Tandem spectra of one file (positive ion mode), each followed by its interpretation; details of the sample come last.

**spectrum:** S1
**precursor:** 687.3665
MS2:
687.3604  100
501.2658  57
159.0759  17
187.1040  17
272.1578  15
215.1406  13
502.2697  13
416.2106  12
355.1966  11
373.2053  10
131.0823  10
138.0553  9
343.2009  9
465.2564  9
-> Low-mass fragments fit 159.0759 C6H11N2O3+, 138.0553 C7H8NO2+. Observed at 119 s.

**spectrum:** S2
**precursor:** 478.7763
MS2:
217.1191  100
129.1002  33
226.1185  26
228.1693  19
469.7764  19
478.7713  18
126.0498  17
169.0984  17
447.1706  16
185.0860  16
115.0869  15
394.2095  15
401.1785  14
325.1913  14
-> Low-mass fragments fit 115.0869 C5H11N2O+. Observed at 130 s.

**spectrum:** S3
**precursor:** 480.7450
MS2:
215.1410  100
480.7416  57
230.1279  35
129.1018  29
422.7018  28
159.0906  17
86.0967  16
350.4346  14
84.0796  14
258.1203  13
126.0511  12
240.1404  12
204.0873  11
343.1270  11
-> Low-mass fragments fit 129.1018 C6H13N2O+, 86.0967 C5H12N+. Observed at 143 s.

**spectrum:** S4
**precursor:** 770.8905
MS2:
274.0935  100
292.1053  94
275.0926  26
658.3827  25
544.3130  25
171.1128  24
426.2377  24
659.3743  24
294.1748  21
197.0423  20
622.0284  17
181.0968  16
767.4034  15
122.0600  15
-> Low-mass fragments fit 171.1128 C8H15N2O2+, 122.0600 C7H8NO+. Observed at 180 s.

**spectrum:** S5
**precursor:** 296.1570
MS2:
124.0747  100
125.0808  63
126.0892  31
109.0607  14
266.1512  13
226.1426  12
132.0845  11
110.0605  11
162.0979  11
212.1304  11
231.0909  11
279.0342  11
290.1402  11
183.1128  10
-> Low-mass fragments fit 110.0605 C6H8NO+. Observed at 221 s.

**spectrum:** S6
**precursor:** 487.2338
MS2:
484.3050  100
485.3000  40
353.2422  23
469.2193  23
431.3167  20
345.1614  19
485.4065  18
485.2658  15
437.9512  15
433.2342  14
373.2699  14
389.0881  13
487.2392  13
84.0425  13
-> No annotation. Observed at 224 s.

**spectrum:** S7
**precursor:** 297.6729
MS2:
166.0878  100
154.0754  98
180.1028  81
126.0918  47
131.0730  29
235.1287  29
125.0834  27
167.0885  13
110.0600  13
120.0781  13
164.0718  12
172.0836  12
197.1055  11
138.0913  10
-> Unassigned. Observed at 283 s.

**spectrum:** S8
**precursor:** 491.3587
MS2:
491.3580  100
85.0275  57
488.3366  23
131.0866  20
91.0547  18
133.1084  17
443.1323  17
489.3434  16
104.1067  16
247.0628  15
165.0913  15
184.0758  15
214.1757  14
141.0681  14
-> Low-mass fragments fit 165.0913 C10H13O2+, 104.1067 C5H14NO+, 91.0547 C7H7+. Observed at 338 s.

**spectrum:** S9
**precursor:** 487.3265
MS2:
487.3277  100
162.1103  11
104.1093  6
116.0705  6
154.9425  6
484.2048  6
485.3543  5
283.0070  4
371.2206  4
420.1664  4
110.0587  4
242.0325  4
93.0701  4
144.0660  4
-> Low-mass fragments fit 144.0660 C6H10NO3+, 116.0705 C5H10NO2+, 93.0701 C7H9+. Observed at 370 s.

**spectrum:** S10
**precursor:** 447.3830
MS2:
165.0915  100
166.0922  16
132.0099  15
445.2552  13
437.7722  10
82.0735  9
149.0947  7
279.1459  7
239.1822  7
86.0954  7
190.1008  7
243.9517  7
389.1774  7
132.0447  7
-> Ion formula probably C29H51O3+. Likely class: Prenol lipids. Observed at 481 s.
Peak formulas, by exact mass: m/z 165.0915 C10H13O2+
Possible structures for C29H50O3 [M+H]+ (probability): 13-hydroxy-alpha-tocopherol, Cc1c(C)c2c(c(C)c1O)CCC(C)(CCCC(C)CCCC(C)CCCC(C)CO)O2 (0.14); Cc1c(C)c2c(c(C)c1O)CCC(C)(CCCC(C)CC(O)CC(C)CCCC(C)C)O2 (0.13); Cc1c(C)c2c(c(C)c1O)CCC(C)(CCCC(C)CCCC(C)CCC(O)C(C)C)O2 (0.04); Cc1c(C)c2c(c(C)c1O)CCC(C)(CCCCCCCCCCCCCCCCO)O2 (0.04); something else (0.65)

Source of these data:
Organism or sample type: Homo sapiens
Mass spectrometer: impact
Preparation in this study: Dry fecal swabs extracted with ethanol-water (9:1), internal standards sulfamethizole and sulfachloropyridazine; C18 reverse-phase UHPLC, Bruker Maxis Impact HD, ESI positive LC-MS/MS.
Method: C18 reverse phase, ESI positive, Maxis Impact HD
Extract: ethanol-water (9:1)
Time: day 0
Clinical group: healthy
Material: feces
Title: Malawi Legume Study
Tags: Stool, metabolomics
